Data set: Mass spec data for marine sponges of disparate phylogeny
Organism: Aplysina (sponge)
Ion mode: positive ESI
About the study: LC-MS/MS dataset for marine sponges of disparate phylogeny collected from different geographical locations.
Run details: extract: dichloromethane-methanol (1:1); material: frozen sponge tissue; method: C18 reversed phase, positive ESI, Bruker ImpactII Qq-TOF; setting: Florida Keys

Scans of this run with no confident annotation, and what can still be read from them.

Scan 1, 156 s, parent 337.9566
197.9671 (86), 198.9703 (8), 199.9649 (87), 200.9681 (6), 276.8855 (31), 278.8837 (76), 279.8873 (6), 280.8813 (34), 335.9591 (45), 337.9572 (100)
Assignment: Likely inorganic or metal-containing ion. Estimated probability 0.80.

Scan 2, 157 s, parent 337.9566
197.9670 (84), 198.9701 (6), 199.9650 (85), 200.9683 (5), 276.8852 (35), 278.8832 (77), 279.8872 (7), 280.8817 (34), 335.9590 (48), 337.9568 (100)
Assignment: Likely inorganic or metal-containing ion. Estimated probability 0.80.

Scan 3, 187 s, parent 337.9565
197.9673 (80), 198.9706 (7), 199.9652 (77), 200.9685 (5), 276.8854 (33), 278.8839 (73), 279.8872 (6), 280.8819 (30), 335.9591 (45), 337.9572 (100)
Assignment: Likely inorganic or metal-containing ion. Estimated probability 0.80.

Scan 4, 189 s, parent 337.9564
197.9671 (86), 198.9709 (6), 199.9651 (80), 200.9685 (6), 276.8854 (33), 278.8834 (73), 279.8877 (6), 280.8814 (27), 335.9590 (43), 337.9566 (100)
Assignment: Likely inorganic or metal-containing ion. Estimated probability 0.80.

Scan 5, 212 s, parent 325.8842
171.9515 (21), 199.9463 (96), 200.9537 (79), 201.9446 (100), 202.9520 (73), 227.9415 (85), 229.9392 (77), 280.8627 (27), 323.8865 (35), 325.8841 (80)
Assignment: Likely inorganic or metal-containing ion. Estimated probability 0.80.

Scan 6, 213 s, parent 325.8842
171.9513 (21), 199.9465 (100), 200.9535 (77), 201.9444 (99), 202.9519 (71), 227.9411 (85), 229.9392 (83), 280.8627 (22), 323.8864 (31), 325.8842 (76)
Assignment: Likely inorganic or metal-containing ion. Estimated probability 0.80.

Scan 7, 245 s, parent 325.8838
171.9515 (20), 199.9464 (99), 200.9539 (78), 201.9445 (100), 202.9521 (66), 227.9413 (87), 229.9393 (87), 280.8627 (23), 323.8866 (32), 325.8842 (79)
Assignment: Likely inorganic or metal-containing ion. Estimated probability 0.80.

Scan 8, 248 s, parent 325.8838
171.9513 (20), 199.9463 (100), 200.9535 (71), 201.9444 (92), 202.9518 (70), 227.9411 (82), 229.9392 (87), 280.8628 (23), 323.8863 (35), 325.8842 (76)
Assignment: Likely inorganic or metal-containing ion. Estimated probability 0.80.

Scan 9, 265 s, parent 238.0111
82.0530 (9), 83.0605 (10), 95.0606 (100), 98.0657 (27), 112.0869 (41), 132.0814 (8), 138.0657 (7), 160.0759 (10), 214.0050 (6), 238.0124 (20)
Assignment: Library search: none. Formula: undetermined. Fragments with one fitting formula: 83.0605 C4H7N2+.

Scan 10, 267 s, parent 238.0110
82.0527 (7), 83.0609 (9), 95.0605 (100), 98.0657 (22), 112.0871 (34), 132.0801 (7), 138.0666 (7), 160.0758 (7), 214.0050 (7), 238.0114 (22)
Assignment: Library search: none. Formula: undetermined.

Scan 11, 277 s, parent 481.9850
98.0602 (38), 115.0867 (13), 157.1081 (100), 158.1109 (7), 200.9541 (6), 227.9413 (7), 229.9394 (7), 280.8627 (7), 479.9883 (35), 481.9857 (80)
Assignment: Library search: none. Formula: undetermined. Fragments with one fitting formula: 157.1081 C6H13N4O+, 115.0867 C5H11N2O+, 98.0602 C5H8NO+.

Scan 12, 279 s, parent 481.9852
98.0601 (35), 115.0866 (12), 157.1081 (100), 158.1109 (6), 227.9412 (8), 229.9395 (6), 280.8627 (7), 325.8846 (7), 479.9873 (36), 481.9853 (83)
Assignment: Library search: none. Formula: undetermined. Fragments with one fitting formula: 157.1081 C6H13N4O+, 115.0866 C5H11N2O+, 98.0601 C5H8NO+.

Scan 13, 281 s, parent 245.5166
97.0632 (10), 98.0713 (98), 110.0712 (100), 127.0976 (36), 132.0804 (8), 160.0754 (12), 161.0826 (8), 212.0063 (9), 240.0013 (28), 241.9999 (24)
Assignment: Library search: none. Formula: undetermined.

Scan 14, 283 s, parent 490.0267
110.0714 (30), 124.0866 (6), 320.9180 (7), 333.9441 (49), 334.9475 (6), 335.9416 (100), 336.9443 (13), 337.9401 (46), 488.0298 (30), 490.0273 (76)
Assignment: Likely inorganic or metal-containing ion. Estimated probability 0.80.

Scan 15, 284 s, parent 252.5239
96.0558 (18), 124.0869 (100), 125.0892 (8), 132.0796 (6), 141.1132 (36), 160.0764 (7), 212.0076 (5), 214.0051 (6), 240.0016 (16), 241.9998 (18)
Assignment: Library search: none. Formula: undetermined.

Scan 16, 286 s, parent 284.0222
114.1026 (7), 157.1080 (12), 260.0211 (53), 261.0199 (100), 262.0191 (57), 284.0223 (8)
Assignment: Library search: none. Formula: undetermined.

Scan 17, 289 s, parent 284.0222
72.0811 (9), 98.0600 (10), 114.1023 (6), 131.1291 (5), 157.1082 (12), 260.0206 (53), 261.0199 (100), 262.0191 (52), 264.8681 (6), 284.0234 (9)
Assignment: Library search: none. Formula: undetermined. Fragments with one fitting formula: 98.0600 C5H8NO+, 72.0811 C4H10N+.

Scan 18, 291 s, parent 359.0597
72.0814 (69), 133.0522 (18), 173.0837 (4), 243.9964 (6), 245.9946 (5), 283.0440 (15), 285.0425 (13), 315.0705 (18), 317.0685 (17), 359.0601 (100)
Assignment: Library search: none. Ranked ion formulas (unconfirmed): C13H10F3N4O5+, score 0.33. Losses from the precursor: CO2 to 315.0705. Fragments with one fitting formula: 72.0814 C4H10N+.

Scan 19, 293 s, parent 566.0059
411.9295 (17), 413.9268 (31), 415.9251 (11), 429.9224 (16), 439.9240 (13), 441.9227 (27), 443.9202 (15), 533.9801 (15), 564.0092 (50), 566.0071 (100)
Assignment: Likely inorganic or metal-containing ion. Estimated probability 0.80.

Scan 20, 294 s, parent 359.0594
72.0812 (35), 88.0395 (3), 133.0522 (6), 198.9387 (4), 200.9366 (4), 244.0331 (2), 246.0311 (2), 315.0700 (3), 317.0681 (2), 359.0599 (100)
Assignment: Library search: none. Ranked ion formulas (unconfirmed): C18H13ClFN2O3+, score 0.42. Fragments with one fitting formula: 88.0395 C3H6NO2+, 72.0812 C4H10N+.

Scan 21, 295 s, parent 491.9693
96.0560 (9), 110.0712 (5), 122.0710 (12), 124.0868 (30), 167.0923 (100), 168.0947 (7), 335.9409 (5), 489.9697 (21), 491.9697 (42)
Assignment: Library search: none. Formula: undetermined. Fragments with one fitting formula: 124.0868 C6H10N3+, 122.0710 C6H8N3+, 110.0712 C5H8N3+, 96.0560 C4H6N3+.

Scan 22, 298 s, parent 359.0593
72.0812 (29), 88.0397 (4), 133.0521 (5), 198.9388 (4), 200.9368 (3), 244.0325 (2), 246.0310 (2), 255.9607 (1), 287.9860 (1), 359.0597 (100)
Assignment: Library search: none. Formula: undetermined. Fragments with one fitting formula: 88.0397 C3H6NO2+, 72.0812 C4H10N+.

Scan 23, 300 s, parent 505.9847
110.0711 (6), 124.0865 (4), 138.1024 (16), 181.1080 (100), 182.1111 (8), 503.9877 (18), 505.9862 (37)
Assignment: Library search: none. Formula: undetermined. Fragments with one fitting formula: 138.1024 C7H12N3+, 110.0711 C5H8N3+.

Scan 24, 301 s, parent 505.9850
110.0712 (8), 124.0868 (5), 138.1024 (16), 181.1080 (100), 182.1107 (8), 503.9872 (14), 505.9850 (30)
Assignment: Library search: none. Formula: undetermined. Fragments with one fitting formula: 138.1024 C7H12N3+, 124.0868 C6H10N3+, 110.0712 C5H8N3+.

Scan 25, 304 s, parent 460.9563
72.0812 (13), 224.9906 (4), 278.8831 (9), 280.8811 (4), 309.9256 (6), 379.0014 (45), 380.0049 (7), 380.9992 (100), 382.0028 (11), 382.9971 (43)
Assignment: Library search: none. Formula: undetermined. Losses from the precursor: SO3 to 380.9992. Fragments with one fitting formula: 72.0812 C4H10N+.

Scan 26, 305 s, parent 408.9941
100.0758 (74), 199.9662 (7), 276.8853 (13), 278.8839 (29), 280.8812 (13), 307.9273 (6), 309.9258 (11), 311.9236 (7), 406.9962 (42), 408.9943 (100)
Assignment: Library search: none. Formula: undetermined. Fragments with one fitting formula: 100.0758 C5H10NO+.

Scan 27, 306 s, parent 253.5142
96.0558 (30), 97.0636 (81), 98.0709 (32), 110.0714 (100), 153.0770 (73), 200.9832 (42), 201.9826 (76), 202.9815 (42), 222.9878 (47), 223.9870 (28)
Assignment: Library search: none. Formula: undetermined.

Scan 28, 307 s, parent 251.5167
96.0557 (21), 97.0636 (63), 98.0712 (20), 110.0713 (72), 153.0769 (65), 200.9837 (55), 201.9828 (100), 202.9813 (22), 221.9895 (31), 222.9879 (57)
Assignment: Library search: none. Formula: undetermined.

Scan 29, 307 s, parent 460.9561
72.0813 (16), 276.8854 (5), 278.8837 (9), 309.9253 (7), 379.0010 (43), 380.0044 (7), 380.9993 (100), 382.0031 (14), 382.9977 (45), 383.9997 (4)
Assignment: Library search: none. Formula: undetermined. Losses from the precursor: SO3 to 380.9993. Fragments with one fitting formula: 72.0813 C4H10N+.

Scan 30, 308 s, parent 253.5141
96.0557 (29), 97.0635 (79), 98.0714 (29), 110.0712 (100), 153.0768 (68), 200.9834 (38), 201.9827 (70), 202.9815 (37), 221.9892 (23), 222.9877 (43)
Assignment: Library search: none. Formula: undetermined.

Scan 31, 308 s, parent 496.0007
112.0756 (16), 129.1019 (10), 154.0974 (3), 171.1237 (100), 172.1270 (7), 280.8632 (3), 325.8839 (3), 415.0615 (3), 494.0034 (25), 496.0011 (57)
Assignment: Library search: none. Formula: undetermined. Fragments with one fitting formula: 171.1237 C7H15N4O+, 112.0756 C6H10NO+.

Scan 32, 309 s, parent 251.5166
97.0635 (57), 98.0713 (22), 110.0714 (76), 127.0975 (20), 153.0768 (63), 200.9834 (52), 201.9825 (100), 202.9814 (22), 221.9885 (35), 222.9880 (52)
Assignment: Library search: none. Formula: undetermined.

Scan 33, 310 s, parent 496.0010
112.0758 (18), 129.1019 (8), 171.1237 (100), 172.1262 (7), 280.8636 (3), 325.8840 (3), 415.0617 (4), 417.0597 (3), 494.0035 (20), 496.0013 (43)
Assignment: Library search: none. Formula: undetermined. Fragments with one fitting formula: 171.1237 C7H15N4O+, 112.0758 C6H10NO+.

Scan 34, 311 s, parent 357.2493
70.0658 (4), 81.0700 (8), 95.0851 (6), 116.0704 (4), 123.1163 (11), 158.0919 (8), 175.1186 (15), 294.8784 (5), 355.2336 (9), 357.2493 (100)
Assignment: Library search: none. Ranked ion formulas (unconfirmed): C17H33N4O4+, score 0.20. Fragments with one fitting formula: 123.1163 C9H15+, 116.0704 C5H10NO2+, 95.0851 C7H11+, 81.0700 C6H9+, 70.0658 C4H8N+.
